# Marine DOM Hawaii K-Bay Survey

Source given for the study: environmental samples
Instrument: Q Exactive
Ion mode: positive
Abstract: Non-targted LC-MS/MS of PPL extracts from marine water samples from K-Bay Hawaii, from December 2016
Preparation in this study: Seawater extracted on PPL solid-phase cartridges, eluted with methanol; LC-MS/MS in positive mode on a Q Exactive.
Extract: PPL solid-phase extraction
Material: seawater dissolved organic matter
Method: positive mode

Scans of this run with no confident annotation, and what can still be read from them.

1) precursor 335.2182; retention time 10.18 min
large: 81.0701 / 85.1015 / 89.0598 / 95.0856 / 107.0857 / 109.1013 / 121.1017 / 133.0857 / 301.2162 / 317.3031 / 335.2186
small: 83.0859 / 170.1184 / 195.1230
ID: Ion formula probably C18H32NaO4+. Estimated probability 0.77.
Peak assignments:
335.2186: C18H32NaO4+ precursor
121.1017: C9H13+
109.1013: C8H13+
107.0857: C8H11+
95.0856: C7H11+
85.1015: C6H13+
83.0859: C6H11+
81.0701: C6H9+

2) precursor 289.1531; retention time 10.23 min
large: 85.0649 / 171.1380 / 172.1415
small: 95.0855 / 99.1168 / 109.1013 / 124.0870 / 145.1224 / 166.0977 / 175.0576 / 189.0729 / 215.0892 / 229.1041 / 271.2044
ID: Low-mass fragments fit 109.1013 C8H13+, 99.1168 C7H15+, 95.0855 C7H11+.

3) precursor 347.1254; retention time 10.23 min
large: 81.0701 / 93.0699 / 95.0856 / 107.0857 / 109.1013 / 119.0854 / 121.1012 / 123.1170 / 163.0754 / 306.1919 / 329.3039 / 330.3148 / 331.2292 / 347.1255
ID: Ion formula probably C20H20NaO4+. Estimated probability 0.56.
Peak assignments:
347.1255: C20H20NaO4+ precursor
163.0754: C10H11O2+
123.1170: C9H15+
121.1012: C9H13+
119.0854: C9H11+
109.1013: C8H13+
107.0857: C8H11+
95.0856: C7H11+
93.0699: C7H9+
81.0701: C6H9+

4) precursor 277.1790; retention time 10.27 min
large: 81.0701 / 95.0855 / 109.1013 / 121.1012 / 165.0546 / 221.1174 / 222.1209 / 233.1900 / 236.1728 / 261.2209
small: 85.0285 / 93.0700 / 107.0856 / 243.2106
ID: Ion formula probably C17H25O3+. Estimated probability 0.84.
Candidates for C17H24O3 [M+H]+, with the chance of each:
CC(=O)OC1OC=CC12CC1C=C(C)CCC1C2(C)C: 0.15
C=CCC(C(=O)O)C(=O)C=CC1C(C)=CCCC1(C)C: 0.04
3-trideca-2,4,10-trienyloxolane-2,5-dione, CCC=CCCCCC=CC=CCC1CC(=O)OC1=O: 0.04
C=CCOC(=O)C1(C)C(=O)CCC2(C)C(=C)CCCC21: 0.04
something else: 0.73
Peak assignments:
233.1900: C16H25O+
221.1174: C13H17O3+
165.0546: C9H9O3+
121.1012: C9H13+
109.1013: C8H13+
107.0856: C8H11+
95.0855: C7H11+
93.0700: C7H9+
85.0285: C4H5O2+
81.0701: C6H9+

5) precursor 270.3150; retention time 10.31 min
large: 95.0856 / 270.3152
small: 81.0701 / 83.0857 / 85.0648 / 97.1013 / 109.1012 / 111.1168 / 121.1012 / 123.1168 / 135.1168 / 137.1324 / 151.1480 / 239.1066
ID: The ion is C18H40N+.

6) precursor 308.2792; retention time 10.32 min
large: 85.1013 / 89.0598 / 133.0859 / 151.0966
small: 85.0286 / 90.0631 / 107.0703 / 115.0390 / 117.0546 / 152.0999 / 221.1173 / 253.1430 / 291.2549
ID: [M+NH4]+ of C16H34O4; a weak lead is 2-[2-(2-decoxyethoxy)ethoxy]ethanol, CCCCCCCCCCOCCOCCOCCO or something close to it. Class: Organooxygen compounds. Estimated probability 0.54.
Candidates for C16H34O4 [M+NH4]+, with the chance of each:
2-[2-(2-decoxyethoxy)ethoxy]ethanol, CCCCCCCCCCOCCOCCOCCO: 0.54
2-[2-[2-(8-methylnonoxy)ethoxy]ethoxy]ethanol, CC(C)CCCCCCCOCCOCCOCCO: 0.11
something else: 0.35
Peak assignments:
151.0966: C6H15O4+
107.0703: C4H11O3+
85.1013: C6H13+
85.0286: C4H5O2+

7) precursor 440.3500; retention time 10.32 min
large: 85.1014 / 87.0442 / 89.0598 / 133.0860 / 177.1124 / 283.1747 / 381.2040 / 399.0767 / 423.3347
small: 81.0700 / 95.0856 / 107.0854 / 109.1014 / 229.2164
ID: Low-mass fragments fit 109.1014 C8H13+, 107.0854 C8H11+, 95.0856 C7H11+, 89.0598 C4H9O2+, 87.0442 C4H7O2+, 85.1014 C6H13+, 81.0700 C6H9+. Commonly read as 89.0598 (polyethylene glycol unit), though other structures fit.

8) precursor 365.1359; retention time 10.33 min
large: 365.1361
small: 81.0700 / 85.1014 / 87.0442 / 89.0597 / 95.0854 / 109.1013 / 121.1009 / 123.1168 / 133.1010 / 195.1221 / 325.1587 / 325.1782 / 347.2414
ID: Low-mass fragments fit 133.1010 C10H13+, 123.1168 C9H15+, 121.1009 C9H13+, 109.1013 C8H13+, 95.0854 C7H11+, 89.0597 C4H9O2+, 87.0442 C4H7O2+, 85.1014 C6H13+, 81.0700 C6H9+. Commonly read as 89.0597 (polyethylene glycol unit), though other structures fit.
